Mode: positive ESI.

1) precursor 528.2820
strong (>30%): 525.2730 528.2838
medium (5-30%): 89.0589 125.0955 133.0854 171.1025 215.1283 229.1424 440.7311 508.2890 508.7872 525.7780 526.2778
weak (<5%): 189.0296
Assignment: Fragments with one fitting formula: 133.0854 C6H13O3+, 125.0955 C8H13O+, 89.0589 C4H9O2+. RT 232 s.

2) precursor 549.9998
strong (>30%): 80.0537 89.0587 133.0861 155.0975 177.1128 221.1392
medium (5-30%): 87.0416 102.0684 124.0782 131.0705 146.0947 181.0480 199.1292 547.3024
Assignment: Fragments with one fitting formula: 133.0861 C6H13O3+, 131.0705 C6H11O3+, 89.0587 C4H9O2+. RT 223 s.

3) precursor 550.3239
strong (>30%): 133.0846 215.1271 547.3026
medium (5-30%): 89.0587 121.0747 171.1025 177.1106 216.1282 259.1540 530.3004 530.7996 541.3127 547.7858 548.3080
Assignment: Fragments with one fitting formula: 89.0587 C4H9O2+. RT 235 s.

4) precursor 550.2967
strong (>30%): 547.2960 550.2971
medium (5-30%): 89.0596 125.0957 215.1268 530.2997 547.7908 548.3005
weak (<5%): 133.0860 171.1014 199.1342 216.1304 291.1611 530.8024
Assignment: Fragments with one fitting formula: 171.1014 C9H15O3+, 125.0957 C8H13O+, 89.0596 C4H9O2+. RT 234 s.

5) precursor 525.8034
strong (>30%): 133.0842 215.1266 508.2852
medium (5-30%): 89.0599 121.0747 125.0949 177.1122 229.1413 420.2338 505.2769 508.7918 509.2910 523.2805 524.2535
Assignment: Fragments with one fitting formula: 89.0599 C4H9O2+. RT 233 s.

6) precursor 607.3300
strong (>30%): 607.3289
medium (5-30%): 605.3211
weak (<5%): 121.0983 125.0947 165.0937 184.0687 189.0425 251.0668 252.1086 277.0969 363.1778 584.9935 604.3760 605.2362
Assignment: Tentative composition C27H52NaO13+. Another ion of the same compound would help confirm this. RT 224 s.

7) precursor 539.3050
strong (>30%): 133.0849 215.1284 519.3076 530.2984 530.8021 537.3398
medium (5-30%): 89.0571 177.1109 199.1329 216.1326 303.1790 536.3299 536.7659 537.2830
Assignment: No confident match or formula. RT 235 s.

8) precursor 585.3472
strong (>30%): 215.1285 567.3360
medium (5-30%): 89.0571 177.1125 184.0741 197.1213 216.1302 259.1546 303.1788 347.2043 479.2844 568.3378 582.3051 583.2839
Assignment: Precursor loses H2O to 567.3360. Tentative composition C27H53O13+. Another ion of the same compound would help confirm this. RT 223 s.

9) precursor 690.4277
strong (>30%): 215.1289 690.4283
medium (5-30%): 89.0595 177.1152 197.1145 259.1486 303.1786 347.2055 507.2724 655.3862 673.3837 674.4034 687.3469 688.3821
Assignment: Ion formula C31H64NO15+; adduct and structure open. This scan alone may not settle the call. RT 228 s.

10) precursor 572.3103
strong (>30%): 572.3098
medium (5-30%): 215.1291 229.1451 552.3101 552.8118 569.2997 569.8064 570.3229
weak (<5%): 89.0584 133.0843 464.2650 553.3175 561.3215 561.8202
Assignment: No annotation. RT 235 s.

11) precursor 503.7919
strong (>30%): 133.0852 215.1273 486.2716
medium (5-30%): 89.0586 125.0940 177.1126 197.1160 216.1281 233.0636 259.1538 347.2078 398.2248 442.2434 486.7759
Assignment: No confident match or formula. RT 231 s.

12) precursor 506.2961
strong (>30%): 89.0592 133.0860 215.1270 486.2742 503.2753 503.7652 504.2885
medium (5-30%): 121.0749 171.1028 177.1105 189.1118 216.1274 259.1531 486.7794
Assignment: Fragments with one fitting formula: 133.0860 C6H13O3+, 121.0749 C7H9N2+, 89.0592 C4H9O2+. RT 232 s.

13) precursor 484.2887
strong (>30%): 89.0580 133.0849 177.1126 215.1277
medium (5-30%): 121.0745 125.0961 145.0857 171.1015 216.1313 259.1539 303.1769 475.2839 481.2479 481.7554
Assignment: Tentative composition C25H42NO8+. This scan alone may not settle the call. RT 231 s.

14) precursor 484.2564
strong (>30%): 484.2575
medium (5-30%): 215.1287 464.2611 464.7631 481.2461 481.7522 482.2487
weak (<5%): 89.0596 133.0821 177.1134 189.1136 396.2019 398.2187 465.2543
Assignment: Fragments with one fitting formula: 89.0596 C4H9O2+. RT 229 s.

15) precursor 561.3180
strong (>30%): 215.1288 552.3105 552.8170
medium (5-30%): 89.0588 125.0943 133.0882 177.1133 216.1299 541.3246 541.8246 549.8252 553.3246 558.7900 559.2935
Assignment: Fragments with one fitting formula: 89.0588 C4H9O2+. RT 236 s.

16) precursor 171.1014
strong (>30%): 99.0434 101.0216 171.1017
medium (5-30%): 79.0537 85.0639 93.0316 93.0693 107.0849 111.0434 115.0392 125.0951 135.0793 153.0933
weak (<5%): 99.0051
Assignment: Precursor loses 2 H2O to 135.0793, CH2O2 to 125.0951, C4H8 to 115.0392, CH2O2 + H2O to 107.0849. Ion C9H15O3+, likely [M+H]+ of C9H14O3; structure open. RT 232 s.

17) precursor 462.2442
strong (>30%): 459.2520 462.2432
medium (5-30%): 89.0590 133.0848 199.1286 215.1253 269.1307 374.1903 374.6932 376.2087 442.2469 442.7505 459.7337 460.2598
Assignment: Fragments with one fitting formula: 89.0590 C4H9O2+. RT 228 s.

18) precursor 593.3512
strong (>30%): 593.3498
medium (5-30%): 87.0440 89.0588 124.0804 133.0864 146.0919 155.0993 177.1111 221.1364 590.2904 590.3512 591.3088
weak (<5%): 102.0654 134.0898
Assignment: Fragments with one fitting formula: 146.0919 C5H12N3O2+, 89.0588 C4H9O2+, 87.0440 C4H7O2+. RT 227 s.

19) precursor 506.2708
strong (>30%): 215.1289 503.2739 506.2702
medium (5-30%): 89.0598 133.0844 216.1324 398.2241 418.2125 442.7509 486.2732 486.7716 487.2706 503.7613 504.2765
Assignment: Tentative composition C25H41NNaO8+. Another ion of the same compound would help confirm this. RT 231 s.

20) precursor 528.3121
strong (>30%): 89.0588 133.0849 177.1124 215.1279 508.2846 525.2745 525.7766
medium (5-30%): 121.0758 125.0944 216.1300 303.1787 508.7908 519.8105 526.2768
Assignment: Fragments with one fitting formula: 121.0758 C7H9N2+, 89.0588 C4H9O2+. RT 233 s.

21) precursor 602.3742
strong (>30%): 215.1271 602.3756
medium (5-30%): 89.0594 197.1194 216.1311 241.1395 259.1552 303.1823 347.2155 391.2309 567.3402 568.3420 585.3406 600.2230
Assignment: Tentative composition C27H56NO13+. This scan alone may not settle the call. RT 223 s.

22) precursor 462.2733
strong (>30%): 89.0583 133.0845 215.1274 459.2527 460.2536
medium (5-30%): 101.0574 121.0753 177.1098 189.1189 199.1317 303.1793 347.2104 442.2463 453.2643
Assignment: Fragments with one fitting formula: 121.0753 C7H9N2+. RT 229 s.

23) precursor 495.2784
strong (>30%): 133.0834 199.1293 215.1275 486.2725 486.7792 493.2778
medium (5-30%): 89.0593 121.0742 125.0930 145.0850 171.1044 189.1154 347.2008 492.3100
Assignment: Tentative composition C23H43O11+. This scan alone may not settle the call. Some main peaks are unassigned, so the spectrum may be mixed. RT 232 s.

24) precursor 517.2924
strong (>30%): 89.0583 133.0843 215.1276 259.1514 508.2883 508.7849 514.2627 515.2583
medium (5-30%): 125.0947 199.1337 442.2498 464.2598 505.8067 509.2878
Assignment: Unassigned. RT 233 s.

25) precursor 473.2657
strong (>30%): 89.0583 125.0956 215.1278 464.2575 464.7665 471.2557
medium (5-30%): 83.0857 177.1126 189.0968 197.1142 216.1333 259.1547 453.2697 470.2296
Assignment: Fragments with one fitting formula: 125.0956 C8H13O+, 83.0857 C6H11+. RT 230 s.

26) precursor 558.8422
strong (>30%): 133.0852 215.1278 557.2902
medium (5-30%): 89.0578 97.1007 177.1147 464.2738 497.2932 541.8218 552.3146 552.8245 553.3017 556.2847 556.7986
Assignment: Fragments with one fitting formula: 97.1007 C7H13+. RT 236 s.

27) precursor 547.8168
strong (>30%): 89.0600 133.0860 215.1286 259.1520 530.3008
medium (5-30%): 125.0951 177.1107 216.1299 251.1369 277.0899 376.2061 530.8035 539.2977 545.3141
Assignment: Fragments with one fitting formula: 133.0860 C6H13O3+, 89.0600 C4H9O2+. RT 235 s.

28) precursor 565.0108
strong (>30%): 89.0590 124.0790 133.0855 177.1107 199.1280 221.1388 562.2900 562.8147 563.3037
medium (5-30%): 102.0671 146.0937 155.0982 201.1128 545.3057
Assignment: Fragments with one fitting formula: 133.0855 C6H13O3+, 89.0590 C4H9O2+. RT 225 s.

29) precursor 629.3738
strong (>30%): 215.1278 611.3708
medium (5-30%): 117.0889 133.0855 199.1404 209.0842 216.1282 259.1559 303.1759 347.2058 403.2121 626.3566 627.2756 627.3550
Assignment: Ion formula C29H57O14+; adduct and structure open. This scan alone may not settle the call. RT 226 s.
